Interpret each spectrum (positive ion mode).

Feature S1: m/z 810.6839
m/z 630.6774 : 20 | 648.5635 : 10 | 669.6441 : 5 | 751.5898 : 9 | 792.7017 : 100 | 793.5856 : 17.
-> Ion formula probably C48H92NO8+. This scan alone may not settle the call. Much of the strong signal is not assigned to this ion. Observed at 1413 s.

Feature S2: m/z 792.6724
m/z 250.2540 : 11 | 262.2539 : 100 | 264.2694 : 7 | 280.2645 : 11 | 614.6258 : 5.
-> Tentatively the lipid HexCer 42:2;O2 (C48H91NO8, [M+H-H2O]+). Observed at 1413 s.
Peaks:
- 614.6258 C42H80NO+
- 280.2645 C18H34NO+
- 264.2694 C18H34N+
- 262.2539 C18H32N+
- 250.2540 C17H32N+

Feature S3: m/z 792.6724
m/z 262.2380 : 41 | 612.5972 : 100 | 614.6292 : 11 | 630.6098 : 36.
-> Composition C48H90NO7+; not identified further. This scan alone may not settle the call. Observed at 1413 s.

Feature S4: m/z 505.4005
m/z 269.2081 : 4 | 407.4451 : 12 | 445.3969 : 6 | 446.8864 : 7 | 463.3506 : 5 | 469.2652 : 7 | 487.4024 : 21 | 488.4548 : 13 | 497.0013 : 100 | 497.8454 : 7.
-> Ion formula probably C30H53N2O4+. This scan alone may not settle the call. Much of the strong signal is not assigned to this ion. Observed at 1419 s.

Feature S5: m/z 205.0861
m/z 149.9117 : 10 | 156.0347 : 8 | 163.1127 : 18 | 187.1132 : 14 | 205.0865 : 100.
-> Ion formula probably C12H13O3+. Observed at 1419 s.

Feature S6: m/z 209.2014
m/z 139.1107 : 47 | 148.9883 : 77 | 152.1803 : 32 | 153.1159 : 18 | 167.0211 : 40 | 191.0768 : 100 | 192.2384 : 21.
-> Composition C13H25N2+; not identified further. This scan alone may not settle the call. Much of the strong signal is not assigned to this ion. Observed at 1420 s.

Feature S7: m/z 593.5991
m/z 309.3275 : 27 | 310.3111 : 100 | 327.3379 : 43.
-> [M+H]+ of C38H76N2O2; probably CCCCCCCCCCCCCCCCCC(=O)NCCNC(=O)CCCCCCCCCCCCCCCCC or a near isomer. Class: Fatty Acyls. Observed at 1432 s.
Peaks:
- 327.3379 C20H43N2O+
- 310.3111 C20H40NO+
- 309.3275 C20H41N2+
Structure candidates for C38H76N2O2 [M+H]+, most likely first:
- CCCCCCCCCCCCCCCCCC(=O)NCCNC(=O)CCCCCCCCCCCCCCCCC: 0.75
- none of these: 0.25

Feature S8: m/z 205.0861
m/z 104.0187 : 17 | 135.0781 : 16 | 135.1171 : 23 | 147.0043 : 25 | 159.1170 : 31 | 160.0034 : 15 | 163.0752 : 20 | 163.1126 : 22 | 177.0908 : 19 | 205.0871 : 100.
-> Composition C12H13O3+; not identified further. This scan alone may not settle the call. Observed at 1436 s.

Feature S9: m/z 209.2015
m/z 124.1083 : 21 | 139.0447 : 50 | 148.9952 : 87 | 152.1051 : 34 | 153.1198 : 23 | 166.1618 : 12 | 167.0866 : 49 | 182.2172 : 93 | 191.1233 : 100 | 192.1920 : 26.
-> Composition C13H25N2+; not identified further. This scan alone may not settle the call. Much of the strong signal is not assigned to this ion. Observed at 1439 s.

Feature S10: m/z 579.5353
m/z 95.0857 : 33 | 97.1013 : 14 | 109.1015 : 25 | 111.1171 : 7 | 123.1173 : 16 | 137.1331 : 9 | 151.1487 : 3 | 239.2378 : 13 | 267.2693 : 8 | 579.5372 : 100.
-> Ion formula probably C37H71O4+. Observed at 1441 s.
Peaks:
- 579.5372 C37H71O4+ precursor
- 267.2693 C18H35O+
- 239.2378 C16H31O+
- 151.1487 C11H19+
- 137.1331 C10H17+
- 123.1173 C9H15+
- 111.1171 C8H15+
- 109.1015 C8H13+
- 97.1013 C7H13+
- 95.0857 C7H11+

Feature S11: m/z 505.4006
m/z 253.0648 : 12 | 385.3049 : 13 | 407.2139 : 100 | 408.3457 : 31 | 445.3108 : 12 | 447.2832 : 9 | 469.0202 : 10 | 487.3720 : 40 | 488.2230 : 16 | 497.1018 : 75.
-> Ion formula probably C30H53N2O4+. This scan alone may not settle the call. Much of the strong signal is not assigned to this ion. Observed at 1442 s.

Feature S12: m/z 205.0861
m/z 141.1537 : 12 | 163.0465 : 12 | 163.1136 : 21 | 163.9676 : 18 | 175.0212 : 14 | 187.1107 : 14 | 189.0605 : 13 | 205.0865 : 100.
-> Composition C12H13O3+; not identified further. This scan alone may not settle the call. Observed at 1449 s.

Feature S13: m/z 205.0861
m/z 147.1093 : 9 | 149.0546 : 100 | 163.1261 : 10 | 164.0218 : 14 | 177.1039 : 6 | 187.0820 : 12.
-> Composition C12H13O3+; not identified further. This scan alone may not settle the call. Much of the strong signal is not assigned to this ion. Observed at 1449 s.

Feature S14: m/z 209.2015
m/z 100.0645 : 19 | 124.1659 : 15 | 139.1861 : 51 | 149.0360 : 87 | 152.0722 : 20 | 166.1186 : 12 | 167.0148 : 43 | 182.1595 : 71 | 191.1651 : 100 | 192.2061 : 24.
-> Composition C13H25N2+; not identified further. This scan alone may not settle the call. Much of the strong signal is not assigned to this ion. Observed at 1450 s.

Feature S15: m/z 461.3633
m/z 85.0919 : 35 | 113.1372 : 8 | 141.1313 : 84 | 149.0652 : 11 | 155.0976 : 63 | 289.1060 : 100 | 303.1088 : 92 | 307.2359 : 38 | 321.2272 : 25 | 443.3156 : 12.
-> Composition C29H49O4+; not identified further. This scan alone may not settle the call. Much of the strong signal is not assigned to this ion. Observed at 1456 s.

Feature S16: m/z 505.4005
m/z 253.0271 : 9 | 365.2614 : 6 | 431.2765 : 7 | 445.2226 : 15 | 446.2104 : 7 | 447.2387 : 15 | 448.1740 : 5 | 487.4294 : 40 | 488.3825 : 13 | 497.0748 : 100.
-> Ion formula probably C30H53N2O4+. This scan alone may not settle the call. Much of the strong signal is not assigned to this ion. Observed at 1464 s.

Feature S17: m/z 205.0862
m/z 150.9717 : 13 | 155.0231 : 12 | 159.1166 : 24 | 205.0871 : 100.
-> Ion formula probably C12H13O3+. This scan alone may not settle the call. Observed at 1465 s.

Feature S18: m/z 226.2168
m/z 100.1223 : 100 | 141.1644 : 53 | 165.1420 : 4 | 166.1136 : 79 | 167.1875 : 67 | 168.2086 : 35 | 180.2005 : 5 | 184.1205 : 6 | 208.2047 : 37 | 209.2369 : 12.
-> Ion formula probably C14H28NO+. This scan alone may not settle the call. Much of the strong signal is not assigned to this ion. Observed at 1468 s.

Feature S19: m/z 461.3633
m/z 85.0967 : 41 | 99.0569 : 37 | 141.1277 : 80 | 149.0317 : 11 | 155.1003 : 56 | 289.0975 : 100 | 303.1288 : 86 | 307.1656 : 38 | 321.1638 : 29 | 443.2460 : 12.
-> Composition C29H49O4+; not identified further. This scan alone may not settle the call. Much of the strong signal is not assigned to this ion. Observed at 1469 s.

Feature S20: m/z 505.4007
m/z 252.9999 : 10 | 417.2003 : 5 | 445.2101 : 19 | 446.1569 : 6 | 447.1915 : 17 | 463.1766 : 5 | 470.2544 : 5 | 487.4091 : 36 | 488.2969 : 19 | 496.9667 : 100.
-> Ion formula probably C30H53N2O4+. This scan alone may not settle the call. Much of the strong signal is not assigned to this ion. Observed at 1475 s.

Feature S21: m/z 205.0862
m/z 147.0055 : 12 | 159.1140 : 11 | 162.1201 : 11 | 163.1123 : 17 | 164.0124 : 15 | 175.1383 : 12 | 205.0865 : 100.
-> Ion formula probably C12H13O3+. This scan alone may not settle the call. Observed at 1476 s.

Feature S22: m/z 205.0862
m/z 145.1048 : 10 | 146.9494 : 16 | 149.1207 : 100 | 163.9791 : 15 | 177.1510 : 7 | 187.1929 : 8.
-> Composition C12H13O3+; not identified further. This scan alone may not settle the call. Much of the strong signal is not assigned to this ion. Observed at 1477 s.

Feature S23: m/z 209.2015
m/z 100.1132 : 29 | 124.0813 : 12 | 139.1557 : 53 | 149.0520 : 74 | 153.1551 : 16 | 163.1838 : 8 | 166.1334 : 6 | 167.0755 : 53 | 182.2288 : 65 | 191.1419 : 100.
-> Composition C13H25N2+; not identified further. This scan alone may not settle the call. Much of the strong signal is not assigned to this ion. Observed at 1477 s.

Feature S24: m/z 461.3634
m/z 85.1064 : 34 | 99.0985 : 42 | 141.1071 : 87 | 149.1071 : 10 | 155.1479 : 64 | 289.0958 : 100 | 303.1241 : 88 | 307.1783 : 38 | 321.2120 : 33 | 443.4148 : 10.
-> Composition C29H49O4+; not identified further. This scan alone may not settle the call. Much of the strong signal is not assigned to this ion. Observed at 1478 s.

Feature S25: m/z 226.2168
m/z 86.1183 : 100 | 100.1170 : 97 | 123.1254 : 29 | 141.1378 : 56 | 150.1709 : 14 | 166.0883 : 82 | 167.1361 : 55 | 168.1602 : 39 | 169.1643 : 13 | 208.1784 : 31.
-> Ion formula probably C14H28NO+. This scan alone may not settle the call. Much of the strong signal is not assigned to this ion. Observed at 1479 s.

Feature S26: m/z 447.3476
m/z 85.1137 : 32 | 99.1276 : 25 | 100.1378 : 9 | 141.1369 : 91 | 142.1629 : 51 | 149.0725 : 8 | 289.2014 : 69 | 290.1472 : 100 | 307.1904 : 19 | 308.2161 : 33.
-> Ion formula probably C28H47O4+. This scan alone may not settle the call. Much of the strong signal is not assigned to this ion. Observed at 1482 s.

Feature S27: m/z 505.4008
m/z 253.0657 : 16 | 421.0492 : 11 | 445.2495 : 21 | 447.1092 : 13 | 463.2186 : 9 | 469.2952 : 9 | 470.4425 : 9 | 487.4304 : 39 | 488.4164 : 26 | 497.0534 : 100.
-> Ion formula probably C30H53N2O4+. This scan alone may not settle the call. Observed at 1488 s.

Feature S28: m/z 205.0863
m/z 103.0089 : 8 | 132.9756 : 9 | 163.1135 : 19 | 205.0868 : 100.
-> Composition C12H13O3+; not identified further. This scan alone may not settle the call. Observed at 1491 s.

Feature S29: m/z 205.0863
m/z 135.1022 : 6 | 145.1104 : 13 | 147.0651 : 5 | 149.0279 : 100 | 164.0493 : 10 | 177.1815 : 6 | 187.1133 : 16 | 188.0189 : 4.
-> Ion formula probably C12H13O3+. This scan alone may not settle the call. Much of the strong signal is not assigned to this ion. Observed at 1491 s.

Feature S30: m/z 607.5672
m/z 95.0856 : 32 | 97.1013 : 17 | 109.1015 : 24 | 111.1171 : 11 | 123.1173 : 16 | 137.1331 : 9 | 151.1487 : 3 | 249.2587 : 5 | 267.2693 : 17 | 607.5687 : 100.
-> Composition C39H75O4+; not identified further. Class: Glycerolipids. Observed at 1493 s.
Peaks:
- 607.5687 C39H75O4+ precursor
- 267.2693 C18H35O+
- 249.2587 C18H33+
- 151.1487 C11H19+
- 137.1331 C10H17+
- 123.1173 C9H15+
- 111.1171 C8H15+
- 109.1015 C8H13+
- 97.1013 C7H13+
- 95.0856 C7H11+

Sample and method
MS platform: LTQ Velos ETD
Study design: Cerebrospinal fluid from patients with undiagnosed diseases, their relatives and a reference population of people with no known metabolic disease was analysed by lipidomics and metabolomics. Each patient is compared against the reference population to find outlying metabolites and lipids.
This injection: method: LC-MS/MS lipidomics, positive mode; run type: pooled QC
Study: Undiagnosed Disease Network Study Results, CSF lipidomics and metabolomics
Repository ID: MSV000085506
